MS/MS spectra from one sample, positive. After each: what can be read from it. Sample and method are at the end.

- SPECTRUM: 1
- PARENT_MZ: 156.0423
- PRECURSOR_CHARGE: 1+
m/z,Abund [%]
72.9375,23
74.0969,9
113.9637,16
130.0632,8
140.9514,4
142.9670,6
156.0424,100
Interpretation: Reads as inorganic or metal-containing ion. A better scan would help confirm this. Retention 0.1 min.

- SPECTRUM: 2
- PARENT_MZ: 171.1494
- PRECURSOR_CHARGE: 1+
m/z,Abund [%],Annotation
72.0448,58,C3H6NO+ loss of C6H13N
83.0857,8,C6H11+ loss of C3H8N2O
89.0711,79,C3H9N2O+ loss of C6H10
108.9963,7,
130.9664,10,
148.9774,15,
171.1498,100,precursor
Interpretation: Ion C9H19N2O+, likely [M+H]+ of C9H18N2O; structure open. Retention 0.1 min.
Candidates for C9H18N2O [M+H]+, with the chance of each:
- 3-Cyclohexyl-1,1-dimethylurea, CN(C)C(=O)NC1CCCCC1: 0.28
- something else: 0.72

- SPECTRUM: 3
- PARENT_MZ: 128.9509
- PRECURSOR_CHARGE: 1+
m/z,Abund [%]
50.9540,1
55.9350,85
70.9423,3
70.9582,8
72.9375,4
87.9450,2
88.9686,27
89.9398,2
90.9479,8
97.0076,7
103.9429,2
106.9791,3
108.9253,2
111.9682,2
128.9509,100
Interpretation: Reads as inorganic or metal-containing ion. Retention 0.1 min.

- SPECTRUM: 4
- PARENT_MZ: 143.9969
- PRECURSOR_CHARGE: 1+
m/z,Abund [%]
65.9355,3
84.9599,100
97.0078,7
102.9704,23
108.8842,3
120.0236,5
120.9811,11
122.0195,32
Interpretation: Reads as inorganic or metal-containing ion. A better scan would help confirm this. Retention 0.1 min.

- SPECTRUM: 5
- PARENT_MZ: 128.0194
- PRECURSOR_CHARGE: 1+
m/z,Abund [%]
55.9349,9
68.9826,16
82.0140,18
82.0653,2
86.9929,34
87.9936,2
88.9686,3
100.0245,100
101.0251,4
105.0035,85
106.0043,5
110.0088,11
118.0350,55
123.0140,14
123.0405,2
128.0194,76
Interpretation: Probably not a sample metabolite as such: magnesium adduct ion, MgC3H6NO3+. Retention 0.2 min.

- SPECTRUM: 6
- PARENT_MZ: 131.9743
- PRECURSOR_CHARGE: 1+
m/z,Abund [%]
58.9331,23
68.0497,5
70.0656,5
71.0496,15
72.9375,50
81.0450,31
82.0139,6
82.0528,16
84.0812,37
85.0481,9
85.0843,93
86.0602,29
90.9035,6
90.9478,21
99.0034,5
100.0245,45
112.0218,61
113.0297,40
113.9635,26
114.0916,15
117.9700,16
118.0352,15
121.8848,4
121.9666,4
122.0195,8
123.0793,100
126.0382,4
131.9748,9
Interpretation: Probably not a sample metabolite as such: iron adduct ion, FeC2H6NO2+. A better scan would help confirm this. Retention 0.2 min.

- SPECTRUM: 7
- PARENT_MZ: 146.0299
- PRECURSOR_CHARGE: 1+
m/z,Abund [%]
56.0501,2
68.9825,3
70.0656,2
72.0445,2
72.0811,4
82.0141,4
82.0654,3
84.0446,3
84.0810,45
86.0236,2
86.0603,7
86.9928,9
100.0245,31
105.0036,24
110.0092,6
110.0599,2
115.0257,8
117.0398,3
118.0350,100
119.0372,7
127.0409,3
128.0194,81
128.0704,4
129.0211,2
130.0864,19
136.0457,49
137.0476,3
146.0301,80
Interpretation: Probably not a sample metabolite as such: magnesium adduct ion, MgC3H8NO4+. Retention 0.2 min.

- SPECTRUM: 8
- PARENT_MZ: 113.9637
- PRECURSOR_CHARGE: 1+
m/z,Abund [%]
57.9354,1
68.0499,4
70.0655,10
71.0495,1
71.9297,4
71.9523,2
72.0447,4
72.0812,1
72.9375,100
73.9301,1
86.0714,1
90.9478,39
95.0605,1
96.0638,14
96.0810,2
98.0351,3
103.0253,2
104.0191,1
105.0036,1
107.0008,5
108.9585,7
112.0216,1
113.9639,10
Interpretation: Probably not a sample metabolite as such: iron adduct ion, FeC2H4NO+. Retention 0.2 min.

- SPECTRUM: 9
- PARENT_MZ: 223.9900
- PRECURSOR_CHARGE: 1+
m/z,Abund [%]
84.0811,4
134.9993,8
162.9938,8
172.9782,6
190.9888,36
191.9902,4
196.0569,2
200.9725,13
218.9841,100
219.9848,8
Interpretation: Reads as metal adduct ion. Retention 0.2 min.

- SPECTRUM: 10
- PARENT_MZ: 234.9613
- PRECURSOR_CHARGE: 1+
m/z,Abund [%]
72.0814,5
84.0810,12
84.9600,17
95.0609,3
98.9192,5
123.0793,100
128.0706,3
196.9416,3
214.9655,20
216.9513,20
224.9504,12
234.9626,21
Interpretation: Reads as inorganic or metal-containing ion. A better scan would help confirm this. Retention 0.2 min.

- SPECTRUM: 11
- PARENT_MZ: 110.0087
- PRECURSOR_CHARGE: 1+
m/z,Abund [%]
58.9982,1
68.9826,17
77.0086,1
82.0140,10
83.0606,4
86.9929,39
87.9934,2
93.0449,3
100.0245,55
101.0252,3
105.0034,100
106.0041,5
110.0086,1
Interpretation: Probably not a sample metabolite as such: magnesium adduct ion, MgC3H4NO2+. Retention 0.2 min.

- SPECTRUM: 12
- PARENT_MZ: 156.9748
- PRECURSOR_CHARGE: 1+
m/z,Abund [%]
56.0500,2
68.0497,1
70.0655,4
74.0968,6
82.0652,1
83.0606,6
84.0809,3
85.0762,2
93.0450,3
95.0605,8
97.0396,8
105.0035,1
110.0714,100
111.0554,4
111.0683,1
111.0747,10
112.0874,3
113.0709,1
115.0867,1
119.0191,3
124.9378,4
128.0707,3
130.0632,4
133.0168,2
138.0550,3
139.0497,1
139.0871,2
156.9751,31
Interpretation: No confident match or formula. Retention 0.2 min.

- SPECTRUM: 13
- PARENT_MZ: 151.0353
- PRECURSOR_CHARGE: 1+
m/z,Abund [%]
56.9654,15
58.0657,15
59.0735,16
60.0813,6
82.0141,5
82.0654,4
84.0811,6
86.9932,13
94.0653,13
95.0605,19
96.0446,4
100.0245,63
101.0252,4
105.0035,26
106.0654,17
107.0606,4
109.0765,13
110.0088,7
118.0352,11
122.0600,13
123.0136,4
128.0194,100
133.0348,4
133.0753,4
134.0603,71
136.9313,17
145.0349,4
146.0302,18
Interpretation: Probably not a sample metabolite as such: magnesium adduct ion, MgC5H7N2O2+. Retention 0.2 min.

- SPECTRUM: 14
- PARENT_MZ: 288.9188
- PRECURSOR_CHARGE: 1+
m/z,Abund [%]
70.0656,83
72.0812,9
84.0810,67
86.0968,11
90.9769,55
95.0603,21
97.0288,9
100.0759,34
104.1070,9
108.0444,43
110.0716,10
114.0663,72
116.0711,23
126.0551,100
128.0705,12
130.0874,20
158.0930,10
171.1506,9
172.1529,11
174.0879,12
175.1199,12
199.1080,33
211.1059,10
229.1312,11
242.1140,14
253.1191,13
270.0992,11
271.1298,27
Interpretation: Reads as inorganic or metal-containing ion. A better scan would help confirm this. Retention 0.3 min.

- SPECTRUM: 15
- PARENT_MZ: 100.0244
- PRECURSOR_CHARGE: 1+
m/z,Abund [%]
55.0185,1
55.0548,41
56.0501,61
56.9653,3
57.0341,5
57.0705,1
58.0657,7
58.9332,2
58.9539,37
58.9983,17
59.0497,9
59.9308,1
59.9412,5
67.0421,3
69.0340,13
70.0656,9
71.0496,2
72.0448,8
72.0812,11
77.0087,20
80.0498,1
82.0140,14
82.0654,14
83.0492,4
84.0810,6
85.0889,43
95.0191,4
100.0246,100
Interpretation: Probably not a sample metabolite as such: magnesium adduct ion, MgC2H6NO2+. Retention 0.3 min.

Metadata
Organism: Mus musculus
Instrument: Q Exactive
Study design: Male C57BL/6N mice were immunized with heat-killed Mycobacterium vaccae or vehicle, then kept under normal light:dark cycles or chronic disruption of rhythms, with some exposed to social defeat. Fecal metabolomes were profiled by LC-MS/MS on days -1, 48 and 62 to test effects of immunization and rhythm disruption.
Material: feces
Treatment: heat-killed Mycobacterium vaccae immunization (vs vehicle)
Setting: normal light:dark cycle
Method: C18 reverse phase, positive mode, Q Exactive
Strain: C57BL/6N
Time: day 62
Social defeat: SHC
Latitude and longitude as deposited: 40.10 N, 107.25 W
Data set: ONR Primary - Stool
Keywords: GNPS, stool, sleep, metabolomics
